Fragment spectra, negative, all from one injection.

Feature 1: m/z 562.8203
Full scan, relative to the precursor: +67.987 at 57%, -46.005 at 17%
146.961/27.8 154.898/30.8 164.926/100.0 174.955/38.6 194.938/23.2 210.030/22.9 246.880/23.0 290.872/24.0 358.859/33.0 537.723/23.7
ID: Likely inorganic or metal-containing ion. tR 842 s. Collision energy 35.

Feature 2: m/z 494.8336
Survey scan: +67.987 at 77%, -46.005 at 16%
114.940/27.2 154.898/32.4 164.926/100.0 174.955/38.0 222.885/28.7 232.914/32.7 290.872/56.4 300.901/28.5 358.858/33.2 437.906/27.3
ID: Likely inorganic or metal-containing ion. tR 845 s. Collision energy 35.

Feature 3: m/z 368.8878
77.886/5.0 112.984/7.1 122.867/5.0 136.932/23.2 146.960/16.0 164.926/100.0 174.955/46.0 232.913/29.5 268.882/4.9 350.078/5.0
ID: Likely inorganic or metal-containing ion. The spectrum may be mixed. tR 849 s. Collision energy 35.

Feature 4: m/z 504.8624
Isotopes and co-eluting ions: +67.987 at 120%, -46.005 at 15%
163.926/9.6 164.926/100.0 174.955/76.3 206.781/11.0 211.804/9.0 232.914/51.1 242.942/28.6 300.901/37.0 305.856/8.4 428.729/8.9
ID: Likely inorganic or metal-containing ion. tR 848 s. Collision energy 35.

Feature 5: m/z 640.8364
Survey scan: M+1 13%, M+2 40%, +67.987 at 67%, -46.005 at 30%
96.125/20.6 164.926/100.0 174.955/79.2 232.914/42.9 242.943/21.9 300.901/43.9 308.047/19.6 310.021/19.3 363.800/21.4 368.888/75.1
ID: Likely inorganic or metal-containing ion. tR 850 s. Collision energy 35.

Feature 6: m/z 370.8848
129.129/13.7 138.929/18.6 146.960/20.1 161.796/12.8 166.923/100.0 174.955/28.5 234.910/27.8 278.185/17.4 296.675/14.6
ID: Likely inorganic or metal-containing ion. This scan alone may not settle the call. The spectrum may be mixed. tR 843 s. Collision energy 35.

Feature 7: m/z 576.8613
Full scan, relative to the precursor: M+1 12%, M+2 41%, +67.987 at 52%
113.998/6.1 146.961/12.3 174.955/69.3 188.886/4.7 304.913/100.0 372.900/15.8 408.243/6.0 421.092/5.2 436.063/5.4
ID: Likely inorganic or metal-containing ion. tR 842 s. Collision energy 35.

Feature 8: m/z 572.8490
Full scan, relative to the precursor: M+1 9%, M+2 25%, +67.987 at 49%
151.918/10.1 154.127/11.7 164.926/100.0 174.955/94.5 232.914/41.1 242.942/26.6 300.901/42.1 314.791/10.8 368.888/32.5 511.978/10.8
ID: Likely inorganic or metal-containing ion. tR 848 s. Collision energy 35.

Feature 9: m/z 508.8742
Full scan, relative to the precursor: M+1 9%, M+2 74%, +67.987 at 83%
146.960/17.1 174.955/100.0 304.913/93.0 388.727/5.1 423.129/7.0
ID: Likely inorganic or metal-containing ion. tR 849 s. Collision energy 35.

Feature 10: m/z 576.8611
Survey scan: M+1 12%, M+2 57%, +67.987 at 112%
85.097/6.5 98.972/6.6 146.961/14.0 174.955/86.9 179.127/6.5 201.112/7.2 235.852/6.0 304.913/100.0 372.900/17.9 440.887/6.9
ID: Likely inorganic or metal-containing ion. tR 845 s. Collision energy 35.

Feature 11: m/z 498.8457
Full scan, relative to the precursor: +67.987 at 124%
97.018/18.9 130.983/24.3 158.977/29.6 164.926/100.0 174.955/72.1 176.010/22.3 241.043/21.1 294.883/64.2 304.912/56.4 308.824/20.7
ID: Likely inorganic or metal-containing ion. tR 844 s. Collision energy 35.

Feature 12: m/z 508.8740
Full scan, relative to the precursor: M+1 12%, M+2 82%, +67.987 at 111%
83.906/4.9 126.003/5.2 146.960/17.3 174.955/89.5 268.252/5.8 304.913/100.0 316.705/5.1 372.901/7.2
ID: Likely inorganic or metal-containing ion. tR 847 s. Collision energy 35.

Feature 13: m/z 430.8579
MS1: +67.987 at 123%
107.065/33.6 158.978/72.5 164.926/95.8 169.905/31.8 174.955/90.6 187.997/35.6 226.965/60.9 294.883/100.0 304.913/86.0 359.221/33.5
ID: Likely inorganic or metal-containing ion. tR 844 s. Collision energy 35.

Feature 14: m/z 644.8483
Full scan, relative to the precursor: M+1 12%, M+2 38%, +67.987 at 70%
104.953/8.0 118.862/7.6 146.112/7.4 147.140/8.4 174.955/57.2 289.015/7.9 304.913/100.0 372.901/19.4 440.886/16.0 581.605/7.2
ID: Likely inorganic or metal-containing ion. tR 850 s. Collision energy 35.

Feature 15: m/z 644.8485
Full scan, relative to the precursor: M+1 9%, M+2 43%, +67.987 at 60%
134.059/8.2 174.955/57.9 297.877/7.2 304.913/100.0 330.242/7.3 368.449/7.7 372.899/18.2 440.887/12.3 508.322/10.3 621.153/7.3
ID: Likely inorganic or metal-containing ion. tR 846 s. Collision energy 35.

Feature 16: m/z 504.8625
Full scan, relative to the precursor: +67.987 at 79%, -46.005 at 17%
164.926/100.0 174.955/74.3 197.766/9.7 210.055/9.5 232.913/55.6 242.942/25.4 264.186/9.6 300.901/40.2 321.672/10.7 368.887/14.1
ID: Likely inorganic or metal-containing ion. tR 845 s. Collision energy 35.

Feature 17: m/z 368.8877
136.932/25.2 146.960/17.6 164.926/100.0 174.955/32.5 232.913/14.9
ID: Likely inorganic or metal-containing ion. The spectrum may be mixed. tR 843 s. Collision energy 35.

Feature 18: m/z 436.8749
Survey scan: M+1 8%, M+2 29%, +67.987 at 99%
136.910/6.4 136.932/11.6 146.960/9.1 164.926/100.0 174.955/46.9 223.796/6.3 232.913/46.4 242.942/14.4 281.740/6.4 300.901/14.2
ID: Likely inorganic or metal-containing ion. tR 845 s. Collision energy 35.

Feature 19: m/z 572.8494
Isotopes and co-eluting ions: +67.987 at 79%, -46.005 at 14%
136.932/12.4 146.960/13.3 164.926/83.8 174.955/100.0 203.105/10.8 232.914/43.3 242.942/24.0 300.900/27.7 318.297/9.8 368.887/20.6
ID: Likely inorganic or metal-containing ion. tR 844 s. Collision energy 35.

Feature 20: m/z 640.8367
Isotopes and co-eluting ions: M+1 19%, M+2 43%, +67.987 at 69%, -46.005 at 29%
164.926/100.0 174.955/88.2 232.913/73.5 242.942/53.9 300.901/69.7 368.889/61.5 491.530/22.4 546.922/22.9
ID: Likely inorganic or metal-containing ion. tR 846 s. Collision energy 35.

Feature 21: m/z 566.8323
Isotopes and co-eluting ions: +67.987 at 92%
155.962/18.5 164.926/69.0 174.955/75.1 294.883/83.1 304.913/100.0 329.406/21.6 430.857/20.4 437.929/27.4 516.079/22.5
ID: Likely inorganic or metal-containing ion. tR 847 s. Collision energy 35.

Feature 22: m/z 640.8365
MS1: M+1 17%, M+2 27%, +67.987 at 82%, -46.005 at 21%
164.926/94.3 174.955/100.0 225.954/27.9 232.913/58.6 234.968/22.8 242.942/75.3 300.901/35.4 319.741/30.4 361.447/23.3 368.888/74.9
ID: Likely inorganic or metal-containing ion. tR 843 s. Collision energy 35.

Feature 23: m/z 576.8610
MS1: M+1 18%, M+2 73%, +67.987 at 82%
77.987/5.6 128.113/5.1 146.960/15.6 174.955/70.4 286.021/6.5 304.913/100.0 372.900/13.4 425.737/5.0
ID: Likely inorganic or metal-containing ion. tR 848 s. Collision energy 35.

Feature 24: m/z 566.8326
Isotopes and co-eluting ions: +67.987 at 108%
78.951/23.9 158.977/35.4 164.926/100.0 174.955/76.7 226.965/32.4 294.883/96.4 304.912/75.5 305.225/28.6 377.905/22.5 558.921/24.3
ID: Likely inorganic or metal-containing ion. tR 843 s. Collision energy 35.

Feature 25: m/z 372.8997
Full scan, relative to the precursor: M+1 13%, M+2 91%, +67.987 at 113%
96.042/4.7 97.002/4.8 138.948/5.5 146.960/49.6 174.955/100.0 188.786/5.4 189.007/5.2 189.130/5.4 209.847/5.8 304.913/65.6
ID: Likely inorganic or metal-containing ion. tR 846 s. Collision energy 35.

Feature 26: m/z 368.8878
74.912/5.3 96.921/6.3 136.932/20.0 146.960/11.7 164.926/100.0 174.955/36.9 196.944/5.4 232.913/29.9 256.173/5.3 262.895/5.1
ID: Likely inorganic or metal-containing ion. The spectrum may be mixed. tR 846 s. Collision energy 35.

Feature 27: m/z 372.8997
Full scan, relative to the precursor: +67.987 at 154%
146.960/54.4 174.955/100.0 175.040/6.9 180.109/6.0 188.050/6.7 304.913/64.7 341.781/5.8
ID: Likely inorganic or metal-containing ion. tR 849 s. Collision energy 35.

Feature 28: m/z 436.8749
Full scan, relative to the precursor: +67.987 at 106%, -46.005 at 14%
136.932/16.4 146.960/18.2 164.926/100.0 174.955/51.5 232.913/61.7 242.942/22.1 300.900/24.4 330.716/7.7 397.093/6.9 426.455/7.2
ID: Likely inorganic or metal-containing ion. tR 848 s. Collision energy 35.

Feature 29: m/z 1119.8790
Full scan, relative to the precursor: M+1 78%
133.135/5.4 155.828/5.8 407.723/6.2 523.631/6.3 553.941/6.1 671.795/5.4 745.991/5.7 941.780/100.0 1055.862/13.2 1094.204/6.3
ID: Losses from the precursor: CH2O2 + H2O to 1055.862. tR 843 s. Collision energy 35.

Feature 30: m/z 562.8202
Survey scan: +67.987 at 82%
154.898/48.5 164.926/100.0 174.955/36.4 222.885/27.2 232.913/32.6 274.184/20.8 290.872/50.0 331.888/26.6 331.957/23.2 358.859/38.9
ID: Likely inorganic or metal-containing ion. tR 849 s. Collision energy 35.

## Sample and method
Organism: Homo sapiens
Mass spectrometer: Obitrap ID-X Tribrid
Study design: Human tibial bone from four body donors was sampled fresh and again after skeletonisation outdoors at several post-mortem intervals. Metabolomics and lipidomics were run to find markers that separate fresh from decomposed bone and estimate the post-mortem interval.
Method: HILIC, negative ESI, metabolomics
Clinical group: deceased body donor
Decomposition stage: Skeletonised
Time: 790 days post-mortem
Material: tibial bone
Dataset: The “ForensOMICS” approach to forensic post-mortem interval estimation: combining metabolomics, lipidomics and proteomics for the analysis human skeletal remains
